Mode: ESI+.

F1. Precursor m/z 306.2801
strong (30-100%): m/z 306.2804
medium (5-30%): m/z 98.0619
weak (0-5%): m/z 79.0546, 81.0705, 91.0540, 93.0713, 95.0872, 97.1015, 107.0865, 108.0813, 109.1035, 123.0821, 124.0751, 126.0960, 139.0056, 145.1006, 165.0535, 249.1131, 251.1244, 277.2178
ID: Tentative composition C20H36NO+. tR 6.1 min.

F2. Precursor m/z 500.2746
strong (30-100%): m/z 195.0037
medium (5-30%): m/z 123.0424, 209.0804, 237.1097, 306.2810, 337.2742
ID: Likely formula C23H44NO7P ([M+Na]+, ion C23H44NNaO7P+). Class: Glycerophospholipids. tR 6.1 min.
Possible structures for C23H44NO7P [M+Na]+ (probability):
- GP-NAE 18:2, CCCCCC=CCC=CCCCCCCCC(=O)NCCOP(=O)(O)OCC(O)CO 0.24
- none of these 0.76
Peaks:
- m/z 123.0424 C5H8NaO2+
- m/z 195.0037 C3H9NaO6P+
- m/z 209.0804 C9H14NaO4+
- m/z 237.1097 C11H18NaO4+
- m/z 306.2810 C20H36NO+

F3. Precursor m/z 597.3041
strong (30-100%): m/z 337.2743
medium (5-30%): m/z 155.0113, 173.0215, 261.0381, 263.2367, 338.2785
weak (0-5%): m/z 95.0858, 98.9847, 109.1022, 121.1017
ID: Tentatively the lipid LPI 18:2 (C27H49O12P, [M+H]+). tR 6.1 min.
Peaks:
- m/z 95.0858 C7H11+
- m/z 98.9847 H4O4P+
- m/z 109.1022 C8H13+
- m/z 121.1017 C9H13+
- m/z 155.0113 C3H8O5P+
- m/z 173.0215 C3H10O6P+
- m/z 261.0381 C6H14O9P+
- m/z 337.2743 C21H37O3+

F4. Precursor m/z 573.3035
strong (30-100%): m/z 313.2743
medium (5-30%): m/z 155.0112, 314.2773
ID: Probably LPI 16:0, C25H49O12P, as [M+H]+. tR 6.3 min.
Peaks:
- m/z 155.0112 C3H8O5P+
- m/z 313.2743 C19H37O3+

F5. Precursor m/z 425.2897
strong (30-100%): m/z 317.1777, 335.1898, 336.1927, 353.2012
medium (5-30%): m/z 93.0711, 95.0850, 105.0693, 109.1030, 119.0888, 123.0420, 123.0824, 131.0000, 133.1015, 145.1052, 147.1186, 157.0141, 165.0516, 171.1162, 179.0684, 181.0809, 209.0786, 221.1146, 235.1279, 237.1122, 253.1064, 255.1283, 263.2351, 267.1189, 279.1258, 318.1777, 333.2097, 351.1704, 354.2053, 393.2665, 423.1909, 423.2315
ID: Small ions: 133.1015 C10H13+, 93.0711 C7H9+. tR 6.5 min.

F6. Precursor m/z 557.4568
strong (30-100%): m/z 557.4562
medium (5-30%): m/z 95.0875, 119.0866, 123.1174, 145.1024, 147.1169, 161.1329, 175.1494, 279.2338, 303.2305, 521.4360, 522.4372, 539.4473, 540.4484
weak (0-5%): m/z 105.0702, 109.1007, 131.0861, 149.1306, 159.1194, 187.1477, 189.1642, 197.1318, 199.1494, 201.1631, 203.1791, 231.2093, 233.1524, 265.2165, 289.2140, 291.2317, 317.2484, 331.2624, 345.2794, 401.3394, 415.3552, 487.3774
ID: Tentative composition C36H61O4+. tR 6.5 min.
Peaks:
- m/z 105.0702 C8H9+
- m/z 119.0866 C9H11+
- m/z 123.1174 C9H15+
- m/z 131.0861 C10H11+
- m/z 145.1024 C11H13+
- m/z 147.1169 C11H15+
- m/z 161.1329 C12H17+
- m/z 175.1494 C13H19+
- m/z 189.1642 C14H21+
- m/z 199.1494 C15H19+
- m/z 265.2165 C17H29O2+
- m/z 279.2338 C18H31O2+
- m/z 291.2317 C19H31O2+
- m/z 317.2484 C21H33O2+
- m/z 345.2794 C23H37O2+
- m/z 521.4360 C36H57O2+ (loss of 2 H2O)
- m/z 539.4473 C36H59O3+ (loss of H2O)
- m/z 557.4562 C36H61O4+ (precursor)

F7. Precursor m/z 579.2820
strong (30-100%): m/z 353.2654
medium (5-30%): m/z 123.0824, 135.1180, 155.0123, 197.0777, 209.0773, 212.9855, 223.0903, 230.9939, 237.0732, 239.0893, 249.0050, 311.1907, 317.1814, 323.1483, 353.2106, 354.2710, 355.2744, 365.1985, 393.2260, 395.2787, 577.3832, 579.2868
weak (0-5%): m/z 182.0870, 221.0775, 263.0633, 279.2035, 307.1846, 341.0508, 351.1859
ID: Composition C25H48NaO11S+; not identified further. This scan alone may not settle the call. tR 6.6 min.

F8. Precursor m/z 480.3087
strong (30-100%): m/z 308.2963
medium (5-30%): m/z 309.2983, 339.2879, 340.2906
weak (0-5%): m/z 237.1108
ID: Probably LPE 18:1, C23H46NO7P, as [M+H]+. tR 6.6 min.
Peaks:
- m/z 308.2963 C20H38NO+

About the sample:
Sample origin: Ceratotherium simum simum
MS platform: maXis
Study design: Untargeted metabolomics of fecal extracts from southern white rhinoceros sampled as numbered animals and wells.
Extract: methanol
Material: feces
Method: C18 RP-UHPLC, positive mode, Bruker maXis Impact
Study: SD Zoo - TheWilds - Maxis
Tags: Rhino, fecal
MassIVE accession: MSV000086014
